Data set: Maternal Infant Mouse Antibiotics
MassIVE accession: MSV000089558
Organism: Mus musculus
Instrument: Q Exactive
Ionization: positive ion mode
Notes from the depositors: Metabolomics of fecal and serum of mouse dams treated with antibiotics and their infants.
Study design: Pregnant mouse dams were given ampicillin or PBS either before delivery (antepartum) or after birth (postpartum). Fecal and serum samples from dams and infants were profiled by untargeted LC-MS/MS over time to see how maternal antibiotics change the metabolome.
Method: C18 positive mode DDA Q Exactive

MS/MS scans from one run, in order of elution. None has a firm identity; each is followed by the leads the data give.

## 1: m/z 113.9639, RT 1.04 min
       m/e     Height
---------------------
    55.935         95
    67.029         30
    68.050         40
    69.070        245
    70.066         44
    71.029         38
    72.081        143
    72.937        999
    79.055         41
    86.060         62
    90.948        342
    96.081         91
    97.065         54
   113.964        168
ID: Probably not a sample metabolite as such: iron adduct ion, FeC2H4NO+. Estimated probability 0.97.

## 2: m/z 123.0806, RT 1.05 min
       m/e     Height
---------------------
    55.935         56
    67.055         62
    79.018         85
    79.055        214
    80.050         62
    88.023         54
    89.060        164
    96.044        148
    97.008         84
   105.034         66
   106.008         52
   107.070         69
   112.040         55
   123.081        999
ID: The ion is C8H11O+. May be an in-source fragment.

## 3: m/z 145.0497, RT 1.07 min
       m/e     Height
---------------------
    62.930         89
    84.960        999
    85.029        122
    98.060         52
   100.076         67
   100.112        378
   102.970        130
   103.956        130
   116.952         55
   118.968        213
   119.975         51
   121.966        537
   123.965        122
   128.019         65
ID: Ion formula probably C6H9O4+. This scan alone may not settle the call. Some main peaks are unassigned, so the spectrum may be mixed.

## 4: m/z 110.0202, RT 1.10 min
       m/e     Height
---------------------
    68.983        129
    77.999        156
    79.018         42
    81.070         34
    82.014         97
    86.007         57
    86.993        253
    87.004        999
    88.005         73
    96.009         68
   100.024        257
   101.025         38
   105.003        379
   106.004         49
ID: Probably not a sample metabolite as such: magnesium adduct ion, MgC2H4N3O+. Estimated probability 0.65.

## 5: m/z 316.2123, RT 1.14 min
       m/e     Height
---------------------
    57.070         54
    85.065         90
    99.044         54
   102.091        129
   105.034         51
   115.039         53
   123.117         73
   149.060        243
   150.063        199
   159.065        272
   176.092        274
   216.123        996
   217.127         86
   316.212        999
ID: [M+H]+ of C16H29NO5; a weak lead is COC(=O)CCC(=O)OCCN1C(C)(C)CC(O)CC1(C)C or something close to it. Estimated probability 0.52.
Peak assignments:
57.070 C4H9+
85.065 C5H9O+
99.044 C5H7O2+
102.091 C5H12NO+
105.034 C7H5O+
115.039 C5H7O3+
123.117 C9H15+
149.060 C9H9O2+
159.065 C7H11O4+
176.092 C7H14NO4+
216.123 C10H18NO4+
316.212 C16H30NO5+ precursor
Chance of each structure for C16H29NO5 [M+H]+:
COC(=O)CCC(=O)OCCN1C(C)(C)CC(O)CC1(C)C, p=37%
C=C(CC(=O)OC)OOCCN1C(C)(C)CC(O)CC1(C)C, p=6%
COC(=O)CCC(=O)OCCN1C(C)(C)CCC(O)C1(C)C, p=3%
none of these, p=54%

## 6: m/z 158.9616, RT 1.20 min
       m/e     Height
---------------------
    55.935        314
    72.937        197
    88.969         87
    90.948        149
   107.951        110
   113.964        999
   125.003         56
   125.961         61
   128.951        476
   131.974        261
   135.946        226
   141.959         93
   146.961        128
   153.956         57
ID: Likely inorganic or metal-containing ion. Estimated probability 0.80.

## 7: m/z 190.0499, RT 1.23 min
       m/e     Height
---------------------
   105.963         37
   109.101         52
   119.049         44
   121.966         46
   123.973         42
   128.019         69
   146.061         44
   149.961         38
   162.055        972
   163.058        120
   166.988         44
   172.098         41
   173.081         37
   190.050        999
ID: C10H8NO3+; most likely C10H7NO3 as [M+H]+. No structure assigned. This scan alone may not settle the call. Estimated probability 0.75.
Peak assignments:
119.049 C8H7O+
146.061 C9H8NO+
162.055 C9H8NO2+
190.050 C10H8NO3+ precursor
Chance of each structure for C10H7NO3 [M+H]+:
Kynurenic acid, O=C(O)c1cc(=O)c2ccccc2[nH]1, p=34%
8-hydroxy-2-quinolinecarboxylic acid, O=C(O)c1ccc2cccc(O)c2n1, p=5%
none of these, p=61%

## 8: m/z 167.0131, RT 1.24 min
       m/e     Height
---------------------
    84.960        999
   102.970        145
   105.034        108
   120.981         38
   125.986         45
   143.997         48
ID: Likely inorganic or metal-containing ion. Estimated probability 0.80.

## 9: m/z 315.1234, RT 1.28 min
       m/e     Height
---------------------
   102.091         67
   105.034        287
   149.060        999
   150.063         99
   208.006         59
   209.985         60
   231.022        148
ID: Likely Diethylene glycol dibenzoate, O=C(OCCOCCOC(=O)c1ccccc1)c1ccccc1 (C18H18O5, [M+H]+). This scan alone may not settle the call. Estimated probability 0.74.
Peak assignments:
105.034 C7H5O+ benzoyl
149.060 C9H9O2+
Chance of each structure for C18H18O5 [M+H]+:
Diethylene glycol dibenzoate, O=C(OCCOCCOC(=O)c1ccccc1)c1ccccc1, p=74%
none of these, p=26%

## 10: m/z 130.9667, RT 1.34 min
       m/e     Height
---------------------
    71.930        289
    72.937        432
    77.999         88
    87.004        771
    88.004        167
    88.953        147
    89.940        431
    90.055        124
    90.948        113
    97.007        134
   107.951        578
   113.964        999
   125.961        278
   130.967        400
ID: Probably not a sample metabolite as such: iron adduct ion, FeC2H5NO2+. Estimated probability 0.97.

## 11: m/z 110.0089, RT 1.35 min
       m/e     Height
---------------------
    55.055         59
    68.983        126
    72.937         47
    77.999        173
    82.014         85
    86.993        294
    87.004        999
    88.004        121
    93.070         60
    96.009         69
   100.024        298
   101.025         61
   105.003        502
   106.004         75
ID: Probably not a sample metabolite as such: magnesium adduct ion, MgC3H4NO2+. Estimated probability 0.96.

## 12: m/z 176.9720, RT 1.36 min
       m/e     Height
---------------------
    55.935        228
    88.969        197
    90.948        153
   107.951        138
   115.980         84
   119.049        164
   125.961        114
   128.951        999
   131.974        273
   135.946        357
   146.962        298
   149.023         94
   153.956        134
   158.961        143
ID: Likely inorganic or metal-containing ion. Estimated probability 0.80.

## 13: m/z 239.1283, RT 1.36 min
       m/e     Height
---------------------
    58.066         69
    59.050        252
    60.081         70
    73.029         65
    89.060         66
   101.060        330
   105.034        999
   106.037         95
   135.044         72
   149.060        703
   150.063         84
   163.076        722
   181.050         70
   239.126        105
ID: C13H19O4+; most likely C13H18O4 as [M+H]+. No structure assigned. Estimated probability 0.71.
Peak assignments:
59.050 C3H7O+
73.029 C3H5O2+
89.060 C4H9O2+
101.060 C5H9O2+
105.034 C7H5O+
135.044 C8H7O2+
149.060 C9H9O2+
163.076 C10H11O2+
181.050 C9H9O4+
239.126 C13H19O4+ precursor

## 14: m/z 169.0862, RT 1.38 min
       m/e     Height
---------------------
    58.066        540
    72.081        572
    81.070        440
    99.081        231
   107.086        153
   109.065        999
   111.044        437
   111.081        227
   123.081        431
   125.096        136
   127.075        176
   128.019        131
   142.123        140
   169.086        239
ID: C9H13O3+; most likely C9H12O3 as [M+H]+. No structure assigned. Estimated probability 0.89.
Peak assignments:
81.070 C6H9+
99.081 C6H11O+
107.086 C8H11+
109.065 C7H9O+
111.044 C6H7O2+
111.081 C7H11O+
123.081 C8H11O+
125.096 C8H13O+
127.075 C7H11O2+
169.086 C9H13O3+ precursor

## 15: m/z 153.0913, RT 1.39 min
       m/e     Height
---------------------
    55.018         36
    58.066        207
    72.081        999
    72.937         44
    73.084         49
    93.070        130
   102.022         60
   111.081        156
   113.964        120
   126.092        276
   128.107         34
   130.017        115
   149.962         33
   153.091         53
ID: The ion is C9H13O2+. This scan alone may not settle the call. Some main peaks are unassigned, so the spectrum may be mixed.
